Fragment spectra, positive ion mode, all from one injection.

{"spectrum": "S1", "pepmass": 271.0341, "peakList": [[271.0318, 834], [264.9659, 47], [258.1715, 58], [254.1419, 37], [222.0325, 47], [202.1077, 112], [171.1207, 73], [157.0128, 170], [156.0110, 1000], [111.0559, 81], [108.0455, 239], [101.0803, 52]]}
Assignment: [M+H]+ of C9H10N4O2S2, probably sulfamethizole, Cc1nnc(NS(=O)(=O)c2ccc(N)cc2)s1. RT 2.3 min.
Ranked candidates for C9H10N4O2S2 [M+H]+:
  0.89 sulfamethizole, Cc1nnc(NS(=O)(=O)c2ccc(N)cc2)s1
  0.11 not listed
Peak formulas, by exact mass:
  271.0318 C9H11N4O2S2+ precursor
  222.0325 C9H8N3O2S+
  156.0110 C6H6NO2S+
  111.0559 C5H7N2O+
  108.0455 C6H6NO+

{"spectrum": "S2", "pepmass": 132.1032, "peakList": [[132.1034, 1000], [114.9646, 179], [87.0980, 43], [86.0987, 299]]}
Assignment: Composition C6H14NO2+; not identified further. RT 0.8 min.

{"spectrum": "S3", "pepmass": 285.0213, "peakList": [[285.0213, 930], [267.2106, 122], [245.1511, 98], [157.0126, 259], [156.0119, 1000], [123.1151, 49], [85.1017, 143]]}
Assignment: Tentatively Sulfaclozine, Nc1ccc(S(=O)(=O)Nc2cncc(Cl)n2)cc1 (C10H9ClN4O2S, [M+H]+). RT 2.6 min.
Ranked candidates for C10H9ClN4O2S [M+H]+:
  0.61 Sulfaclozine, Nc1ccc(S(=O)(=O)Nc2cncc(Cl)n2)cc1
  0.09 Sulfachloropyridazine, Nc1ccc(S(=O)(=O)Nc2ccc(Cl)nn2)cc1
  0.30 not listed
Peak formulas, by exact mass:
  285.0213 C10H10ClN4O2S+ precursor
  156.0119 C6H6NO2S+

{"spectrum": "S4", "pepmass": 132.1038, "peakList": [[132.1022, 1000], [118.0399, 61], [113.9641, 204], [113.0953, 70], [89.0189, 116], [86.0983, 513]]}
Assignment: Likely formula C6H13NO2 ([M+H]+, ion C6H14NO2+). RT 2.2 min.
Ranked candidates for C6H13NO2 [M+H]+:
  0.30 Leucine, CC(C)CC(N)C(=O)O
  0.04 Isoleucine, CCC(C)C(N)C(=O)O
  0.66 not listed
Peak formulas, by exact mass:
  132.1022 C6H14NO2+ precursor
  86.0983 C5H12N+

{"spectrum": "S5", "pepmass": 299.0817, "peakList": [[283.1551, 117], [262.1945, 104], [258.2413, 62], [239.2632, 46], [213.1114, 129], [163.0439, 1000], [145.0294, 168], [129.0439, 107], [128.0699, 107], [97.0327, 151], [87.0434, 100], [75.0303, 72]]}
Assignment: [M+H]+ of C11H14N4O4S, probably 5'-Methylthioinosine, CSCC1OC(n2cnc3c(=O)[nH]cnc32)C(O)C1O. RT 1.7 min.
Ranked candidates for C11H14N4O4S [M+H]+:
  0.77 5'-Methylthioinosine, CSCC1OC(n2cnc3c(=O)[nH]cnc32)C(O)C1O
  0.23 not listed
Peak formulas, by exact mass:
  163.0439 C6H11O3S+
  145.0294 C9H5O2+
  129.0439 C8H5N2+
  87.0434 C4H7O2+

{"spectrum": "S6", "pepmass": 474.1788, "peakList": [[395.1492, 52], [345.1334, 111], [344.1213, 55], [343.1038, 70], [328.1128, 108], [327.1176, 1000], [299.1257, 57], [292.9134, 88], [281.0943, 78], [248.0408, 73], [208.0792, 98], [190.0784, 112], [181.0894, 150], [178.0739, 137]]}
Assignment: Tentatively Folinic acid, Nc1nc(=O)c2c([nH]1)NCC(CNc1ccc(C(=O)NC(CCC(=O)O)C(=O)O)cc1)N2C=O (C20H23N7O7, [M+H]+). RT 2.0 min.
Ranked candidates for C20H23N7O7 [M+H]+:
  0.69 Folinic acid, Nc1nc(=O)c2c([nH]1)NCC(CNc1ccc(C(=O)NC(CCC(=O)O)C(=O)O)cc1)N2C=O
  0.06 10-Formyltetrahydrofolate, Nc1nc2c(c(=O)[nH]1)NC(CN(C=O)c1ccc(C(=O)NC(CCC(=O)O)C(=O)O)cc1)CN2
  0.05 CN1C(=O)c2nc(N)nc(=O)n2CC1CNc1ccc(C(=O)NC(CCC(=O)O)C(=O)O)cc1
  0.05 Nc1nc(O)c2c(n1)NC(CNc1ccc(C(=O)NC(CCC(=O)O)C(=O)O)cc1)CN2C=O
  0.15 not listed
Peak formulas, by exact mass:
  395.1492 C19H19N6O4+
  345.1334 C15H17N6O4+
  344.1213 C12H18N5O7+
  328.1128 C13H18N3O7+
  327.1176 C14H19N2O7+
  281.0943 C16H13N2O3+
  178.0739 C7H8N5O+

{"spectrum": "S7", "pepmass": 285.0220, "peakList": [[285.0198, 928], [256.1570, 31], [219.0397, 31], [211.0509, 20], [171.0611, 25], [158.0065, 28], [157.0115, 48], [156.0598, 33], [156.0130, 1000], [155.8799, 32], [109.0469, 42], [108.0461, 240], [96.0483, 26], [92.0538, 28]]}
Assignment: [M+H]+ of C10H9ClN4O2S, probably Sulfachloropyridazine, Nc1ccc(S(=O)(=O)Nc2ccc(Cl)nn2)cc1. RT 2.6 min.
Ranked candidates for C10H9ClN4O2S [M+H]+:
  0.89 Sulfachloropyridazine, Nc1ccc(S(=O)(=O)Nc2ccc(Cl)nn2)cc1
  0.04 Sulfaclozine, Nc1ccc(S(=O)(=O)Nc2cncc(Cl)n2)cc1
  0.07 not listed
Peak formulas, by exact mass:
  285.0198 C10H10ClN4O2S+ precursor
  156.0130 C6H6NO2S+
  108.0461 C6H6NO+

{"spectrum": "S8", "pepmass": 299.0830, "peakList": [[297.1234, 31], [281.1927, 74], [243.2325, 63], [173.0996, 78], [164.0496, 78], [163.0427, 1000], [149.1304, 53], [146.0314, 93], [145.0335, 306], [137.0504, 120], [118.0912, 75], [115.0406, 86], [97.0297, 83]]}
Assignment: [M+H]+ of C11H14N4O4S; a weak lead is 5'-Methylthioinosine, CSCC1OC(n2cnc3c(=O)[nH]cnc32)C(O)C1O or something close to it. RT 1.9 min.
Ranked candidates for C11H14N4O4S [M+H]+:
  0.25 5'-Methylthioinosine, CSCC1OC(n2cnc3c(=O)[nH]cnc32)C(O)C1O
  0.04 CSC1OC(Cn2cnc3c(=O)[nH]cnc32)C(O)C1O
  0.03 CSC1C(O)C(CO)OC1n1cnc2c(=O)[nH]cnc21
  0.68 not listed
Peak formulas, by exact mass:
  164.0496 C4H10N3O2S+
  163.0427 C6H11O3S+
  145.0335 C6H9O2S+
  115.0406 C5H7O3+
  97.0297 C5H5O2+

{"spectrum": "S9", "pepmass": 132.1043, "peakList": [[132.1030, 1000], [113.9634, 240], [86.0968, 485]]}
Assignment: Likely formula C6H13NO2 ([M+H]+, ion C6H14NO2+). This scan alone may not settle the call. RT 1.7 min.
Ranked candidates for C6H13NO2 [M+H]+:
  0.24 Isoleucine, CCC(C)C(N)C(=O)O
  0.04 Leucine, CC(C)CC(N)C(=O)O
  0.72 not listed
Peak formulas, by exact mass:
  132.1030 C6H14NO2+ precursor
  86.0968 C5H12N+

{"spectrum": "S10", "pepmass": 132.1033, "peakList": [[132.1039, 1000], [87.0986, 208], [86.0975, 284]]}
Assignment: Likely formula C6H13NO2 ([M+H]+, ion C6H14NO2+). This scan alone may not settle the call. RT 2.3 min.
Ranked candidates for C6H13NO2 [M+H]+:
  0.27 Leucine, CC(C)CC(N)C(=O)O
  0.03 Isoleucine, CCC(C)C(N)C(=O)O
  0.70 not listed
Peak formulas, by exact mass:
  132.1039 C6H14NO2+ precursor
  86.0975 C5H12N+

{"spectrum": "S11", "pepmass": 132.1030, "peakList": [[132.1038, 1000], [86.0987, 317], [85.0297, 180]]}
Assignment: Composition C6H14NO2+; not identified further. This scan alone may not settle the call. RT 2.2 min.

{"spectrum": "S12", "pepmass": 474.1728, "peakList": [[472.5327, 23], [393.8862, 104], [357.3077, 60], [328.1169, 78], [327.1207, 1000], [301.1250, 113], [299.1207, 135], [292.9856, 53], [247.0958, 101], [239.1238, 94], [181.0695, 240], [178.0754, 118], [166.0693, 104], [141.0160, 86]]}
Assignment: [M+H]+ of C20H23N7O7; a weak lead is Folinic acid, Nc1nc(=O)c2c([nH]1)NCC(CNc1ccc(C(=O)NC(CCC(=O)O)C(=O)O)cc1)N2C=O or something close to it. RT 2.0 min.
Ranked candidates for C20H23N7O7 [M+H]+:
  0.39 Folinic acid, Nc1nc(=O)c2c([nH]1)NCC(CNc1ccc(C(=O)NC(CCC(=O)O)C(=O)O)cc1)N2C=O
  0.22 10-Formyltetrahydrofolate, Nc1nc2c(c(=O)[nH]1)NC(CN(C=O)c1ccc(C(=O)NC(CCC(=O)O)C(=O)O)cc1)CN2
  0.39 not listed
Peak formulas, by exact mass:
  328.1169 C14H14N7O3+
  301.1250 C10H17N6O5+

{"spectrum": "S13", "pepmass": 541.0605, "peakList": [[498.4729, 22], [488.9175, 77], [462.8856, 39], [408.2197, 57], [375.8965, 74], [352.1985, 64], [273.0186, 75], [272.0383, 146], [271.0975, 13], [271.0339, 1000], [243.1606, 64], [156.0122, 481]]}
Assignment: Possibly a dimer of the ion at 271.0339. Candidate ion formulas, none certain: C16H23NaO17P+, score 0.24. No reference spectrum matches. RT 2.4 min.

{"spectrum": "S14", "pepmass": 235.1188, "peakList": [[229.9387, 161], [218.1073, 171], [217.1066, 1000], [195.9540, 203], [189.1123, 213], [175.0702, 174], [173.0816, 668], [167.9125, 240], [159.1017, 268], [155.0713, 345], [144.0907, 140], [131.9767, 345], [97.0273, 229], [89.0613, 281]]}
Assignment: Tentative composition C10H19O6+. RT 2.3 min.
Ranked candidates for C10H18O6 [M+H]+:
  0.16 6-[2-(2-hydroxyethoxy)ethoxy]-6-oxohexanoic acid, O=C(O)CCCCC(=O)OCCOCCO
  0.84 not listed
Peak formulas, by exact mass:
  217.1066 C10H17O5+
  189.1123 C9H17O4+
  173.0816 C8H13O4+
  159.1017 C8H15O3+
  155.0713 C8H11O3+
  97.0273 C5H5O2+
  89.0613 C4H9O2+

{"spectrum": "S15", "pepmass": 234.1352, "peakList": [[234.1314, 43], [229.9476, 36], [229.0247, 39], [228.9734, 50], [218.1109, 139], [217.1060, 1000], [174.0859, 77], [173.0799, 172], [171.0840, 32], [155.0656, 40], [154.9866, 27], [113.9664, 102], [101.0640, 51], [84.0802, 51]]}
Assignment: Tentatively Lactone G (AA-DEG), O=C1CCCCC(=O)OCCOCCO1 (C10H16O5, [M+NH4]+). This scan alone may not settle the call. RT 2.6 min.
Ranked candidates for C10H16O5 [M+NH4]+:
  0.60 Lactone G (AA-DEG), O=C1CCCCC(=O)OCCOCCO1
  0.03 6-(2-ethenoxyethoxy)-6-oxohexanoic acid, C=COCCOC(=O)CCCCC(=O)O
  0.37 not listed
Peak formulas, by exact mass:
  217.1060 C10H17O5+
  173.0799 C8H13O4+

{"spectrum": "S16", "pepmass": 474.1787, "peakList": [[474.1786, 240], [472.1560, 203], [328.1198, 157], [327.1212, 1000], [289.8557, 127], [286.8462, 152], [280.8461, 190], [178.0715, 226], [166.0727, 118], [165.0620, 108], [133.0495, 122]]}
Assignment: Likely Folinic acid, Nc1nc(=O)c2c([nH]1)NCC(CNc1ccc(C(=O)NC(CCC(=O)O)C(=O)O)cc1)N2C=O or a close isomer (C20H23N7O7, [M+H]+). RT 2.0 min.
Ranked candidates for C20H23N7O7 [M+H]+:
  0.30 10-Formyltetrahydrofolate, Nc1nc2c(c(=O)[nH]1)NC(CN(C=O)c1ccc(C(=O)NC(CCC(=O)O)C(=O)O)cc1)CN2
  0.24 Folinic acid, Nc1nc(=O)c2c([nH]1)NCC(CNc1ccc(C(=O)NC(CCC(=O)O)C(=O)O)cc1)N2C=O
  0.05 N=c1nc(O)c2c([nH]1)N=CC(CNc1ccc(C(=O)NC(CCC(=O)O)C(=O)O)cc1)N2CO
  0.41 not listed
Peak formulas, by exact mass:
  474.1786 C20H24N7O7+ precursor
  133.0495 C5H9O4+

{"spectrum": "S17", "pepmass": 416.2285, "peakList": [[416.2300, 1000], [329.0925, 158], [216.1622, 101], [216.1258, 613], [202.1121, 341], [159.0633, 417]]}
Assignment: Composition C20H34NO8+; not identified further. This scan alone may not settle the call. RT 2.5 min.

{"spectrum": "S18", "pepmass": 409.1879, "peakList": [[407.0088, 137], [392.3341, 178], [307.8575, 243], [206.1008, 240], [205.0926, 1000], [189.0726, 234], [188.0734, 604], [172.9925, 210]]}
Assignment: Tentative composition C22H25N4O4+. RT 1.2 min.
Ranked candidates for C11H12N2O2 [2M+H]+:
  0.30 Tryptophan, NC(Cc1c[nH]c2ccccc12)C(=O)O
  0.70 not listed
Peak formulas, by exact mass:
  205.0926 C6H13N4O4+
  189.0726 C15H9+
  188.0734 C11H10NO2+

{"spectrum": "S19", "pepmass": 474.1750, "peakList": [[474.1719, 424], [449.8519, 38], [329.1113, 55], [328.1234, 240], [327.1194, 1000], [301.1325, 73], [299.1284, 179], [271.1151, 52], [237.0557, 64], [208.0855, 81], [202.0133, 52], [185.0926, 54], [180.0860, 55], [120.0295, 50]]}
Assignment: Tentatively Folinic acid, Nc1nc(=O)c2c([nH]1)NCC(CNc1ccc(C(=O)NC(CCC(=O)O)C(=O)O)cc1)N2C=O (C20H23N7O7, [M+H]+). RT 2.1 min.
Ranked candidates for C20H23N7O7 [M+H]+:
  0.53 Folinic acid, Nc1nc(=O)c2c([nH]1)NCC(CNc1ccc(C(=O)NC(CCC(=O)O)C(=O)O)cc1)N2C=O
  0.13 CN1C(=O)c2nc(N)nc(=O)n2CC1CNc1ccc(C(=O)NC(CCC(=O)O)C(=O)O)cc1
  0.07 Nc1nc(O)c2c(n1)NC(CNc1ccc(C(=O)NC(CCC(=O)O)C(=O)O)cc1)CN2C=O
  0.04 Nc1nc2c(c(=O)n1C=O)NC(CNc1ccc(C(=O)NC(CCC(=O)O)C(=O)O)cc1)CN2
  0.04 10-Formyltetrahydrofolate, Nc1nc2c(c(=O)[nH]1)NC(CN(C=O)c1ccc(C(=O)NC(CCC(=O)O)C(=O)O)cc1)CN2
  0.19 not listed
Peak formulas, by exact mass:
  474.1719 C20H24N7O7+ precursor
  271.1151 C9H15N6O4+
  185.0926 C8H13N2O3+

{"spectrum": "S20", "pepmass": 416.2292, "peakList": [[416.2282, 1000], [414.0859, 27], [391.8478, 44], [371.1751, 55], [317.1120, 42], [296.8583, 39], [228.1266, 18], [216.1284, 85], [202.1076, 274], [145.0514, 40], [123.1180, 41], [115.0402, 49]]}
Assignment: Likely formula C20H33NO8 ([M+H]+, ion C20H34NO8+). This scan alone may not settle the call. RT 2.5 min.
Ranked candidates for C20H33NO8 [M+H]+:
  0.14 COC(=O)CCC(=O)OCCN1C(C)(C)CC(OC(=O)CCC(=O)O)CC1(C)C (in silico)
  0.86 not listed
Peak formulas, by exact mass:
  416.2282 C20H34NO8+ precursor
  371.1751 C18H27O8+
  228.1266 C11H18NO4+
  202.1076 C9H16NO4+
  145.0514 C6H9O4+
  123.1180 C9H15+
  115.0402 C5H7O3+

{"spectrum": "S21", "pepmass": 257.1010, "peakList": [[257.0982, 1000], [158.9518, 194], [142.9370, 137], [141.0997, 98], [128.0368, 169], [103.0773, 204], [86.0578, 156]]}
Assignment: Tentative composition C10H18NaO6+. Another ion of the same compound would help confirm this. RT 2.2 min.

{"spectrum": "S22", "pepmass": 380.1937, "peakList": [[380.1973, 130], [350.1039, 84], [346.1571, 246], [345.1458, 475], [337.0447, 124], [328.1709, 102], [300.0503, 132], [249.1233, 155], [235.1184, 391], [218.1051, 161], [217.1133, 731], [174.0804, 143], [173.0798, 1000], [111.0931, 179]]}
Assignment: Composition C16H30NO9+; not identified further. This scan alone may not settle the call. RT 3.3 min.

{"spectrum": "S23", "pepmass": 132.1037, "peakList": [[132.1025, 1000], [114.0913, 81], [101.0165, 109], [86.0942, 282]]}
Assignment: Likely formula C6H13NO2 ([M+H]+, ion C6H14NO2+). RT 3.2 min.

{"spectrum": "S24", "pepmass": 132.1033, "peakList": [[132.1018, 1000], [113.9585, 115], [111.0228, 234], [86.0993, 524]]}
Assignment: Composition C6H14NO2+; not identified further. This scan alone may not settle the call. RT 2.8 min.

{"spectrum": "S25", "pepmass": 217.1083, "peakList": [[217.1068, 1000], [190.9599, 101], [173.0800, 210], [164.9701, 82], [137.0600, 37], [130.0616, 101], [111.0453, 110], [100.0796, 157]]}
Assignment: Tentatively Lactone G (AA-DEG), O=C1CCCCC(=O)OCCOCCO1 (C10H16O5, [M+H]+). This scan alone may not settle the call. RT 2.3 min.
Ranked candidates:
  0.63 Lactone G (AA-DEG), O=C1CCCCC(=O)OCCOCCO1 as [M+H]+
  0.06 bis(2-hydroxyethyl) hexanedioate, O=C(CCCCC(=O)OCCO)OCCO as [M+H-H2O]+
  0.05 6-[2-(2-hydroxyethoxy)ethoxy]-6-oxohexanoic acid, O=C(O)CCCCC(=O)OCCOCCO as [M+H-H2O]+
  0.26 not listed
Peak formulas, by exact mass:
  217.1068 C10H17O5+ precursor
  173.0800 C8H13O4+
  137.0600 C8H9O2+
  111.0453 C6H7O2+

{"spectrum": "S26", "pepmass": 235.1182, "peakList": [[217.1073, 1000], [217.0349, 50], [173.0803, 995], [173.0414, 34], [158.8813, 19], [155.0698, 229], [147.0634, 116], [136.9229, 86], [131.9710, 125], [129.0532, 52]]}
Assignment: Tentative composition C10H19O6+. RT 2.2 min.
Ranked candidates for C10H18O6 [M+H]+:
  0.13 bis(2-hydroxyethyl) hexanedioate, O=C(CCCCC(=O)OCCO)OCCO
  0.11 6-[2-(2-hydroxyethoxy)ethoxy]-6-oxohexanoic acid, O=C(O)CCCCC(=O)OCCOCCO
  0.76 not listed
Peak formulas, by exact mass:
  217.1073 C10H17O5+
  173.0803 C8H13O4+
  155.0698 C8H11O3+

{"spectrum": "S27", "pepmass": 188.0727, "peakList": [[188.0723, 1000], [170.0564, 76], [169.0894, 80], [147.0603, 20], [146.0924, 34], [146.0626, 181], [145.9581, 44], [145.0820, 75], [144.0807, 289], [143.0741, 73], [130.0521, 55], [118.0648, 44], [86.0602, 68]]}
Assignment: Composition C11H10NO2+; not identified further. RT 0.9 min.

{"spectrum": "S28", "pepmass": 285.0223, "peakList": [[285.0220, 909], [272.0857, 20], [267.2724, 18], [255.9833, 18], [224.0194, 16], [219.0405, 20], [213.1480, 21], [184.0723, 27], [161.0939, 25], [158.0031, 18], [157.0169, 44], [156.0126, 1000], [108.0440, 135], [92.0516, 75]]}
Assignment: [M+H]+ of C10H9ClN4O2S, probably Sulfachloropyridazine, Nc1ccc(S(=O)(=O)Nc2ccc(Cl)nn2)cc1. RT 2.6 min.
Ranked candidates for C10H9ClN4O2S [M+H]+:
  0.89 Sulfachloropyridazine, Nc1ccc(S(=O)(=O)Nc2ccc(Cl)nn2)cc1
  0.04 Sulfaclozine, Nc1ccc(S(=O)(=O)Nc2cncc(Cl)n2)cc1
  0.07 not listed
Peak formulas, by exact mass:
  285.0220 C10H10ClN4O2S+ precursor
  156.0126 C6H6NO2S+
  108.0440 C6H6NO+

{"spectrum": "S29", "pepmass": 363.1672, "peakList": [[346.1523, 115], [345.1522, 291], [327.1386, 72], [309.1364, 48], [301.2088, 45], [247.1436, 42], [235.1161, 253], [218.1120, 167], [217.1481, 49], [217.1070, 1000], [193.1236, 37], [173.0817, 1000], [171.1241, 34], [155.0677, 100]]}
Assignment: Tentatively O=C(O)CCCCC(=O)OCCOCCOC(=O)CCCCC(=O)O (C16H26O9, [M+H]+). This scan alone may not settle the call. RT 3.3 min.
Ranked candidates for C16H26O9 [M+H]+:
  0.52 O=C(O)CCCCC(=O)OCCOCCOC(=O)CCCCC(=O)O
  0.48 not listed
Peak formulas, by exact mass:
  345.1522 C16H25O8+
  309.1364 C16H21O6+
  235.1161 C10H19O6+
  217.1070 C10H17O5+
  173.0817 C8H13O4+

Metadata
Source: Homo sapiens
Mass spectrometer: maXis
Preparation in this study: Extraction followed a lab SOP for saliva extraction; LC-MS/MS on a maXis instrument.
Study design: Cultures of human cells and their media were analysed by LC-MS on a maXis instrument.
Sample: material: cell culture; method: maXis
Project: Human cell cultures
Accession: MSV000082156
